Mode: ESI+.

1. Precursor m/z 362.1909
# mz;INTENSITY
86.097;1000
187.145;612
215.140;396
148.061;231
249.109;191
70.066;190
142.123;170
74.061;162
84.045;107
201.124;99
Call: Small ions: 142.123 C8H16NO+, 86.097 C5H12N+, 84.045 C4H6NO+, 74.061 C3H8NO+, 70.066 C4H8N+. Observed at 1.0 min.

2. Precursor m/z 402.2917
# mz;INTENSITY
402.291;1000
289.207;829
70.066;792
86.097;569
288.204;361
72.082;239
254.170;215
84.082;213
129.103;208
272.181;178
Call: Composition C18H37N6O4+; not identified further. The selected precursor is its M+1 isotope peak. Estimated probability 0.90. Observed at 1.9 min.

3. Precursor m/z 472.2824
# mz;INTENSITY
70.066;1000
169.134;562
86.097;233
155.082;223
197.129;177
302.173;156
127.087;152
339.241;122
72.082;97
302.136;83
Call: Small ions: 169.134 C9H17N2O+, 155.082 C7H11N2O2+, 127.087 C6H11N2O+, 86.097 C5H12N+, 72.082 C4H10N+, 70.066 C4H8N+. Formula candidates: C26H38N3O5+ 0.40. Observed at 2.1 min.

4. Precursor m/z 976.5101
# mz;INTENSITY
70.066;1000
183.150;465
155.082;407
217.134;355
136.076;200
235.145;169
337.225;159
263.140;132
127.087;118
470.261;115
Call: Small ions: 155.082 C7H11N2O2+, 136.076 C8H10NO+, 127.087 C6H11N2O+, 70.066 C4H8N+. Observed at 5.9 min.

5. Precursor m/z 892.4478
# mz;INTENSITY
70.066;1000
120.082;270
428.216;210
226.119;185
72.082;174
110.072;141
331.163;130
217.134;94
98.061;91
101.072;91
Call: Small ions: 120.082 C8H10N+, 110.072 C5H8N3+, 101.072 C4H9N2O+, 98.061 C5H8NO+, 72.082 C4H10N+. Observed at 6.1 min.

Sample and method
Species: Akkermansia muciniphila
Mass spectrometer: Q Exactive
Run details: method: C18 reverse phase, positive ESI, Q Exactive; time: 18 h; strain: ATCC BAA-835; treatment: chemical mixture added; extract: methanol-water 4:1
Dataset: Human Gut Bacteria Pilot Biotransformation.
Keywords: biotransformation, hamburger
Accession: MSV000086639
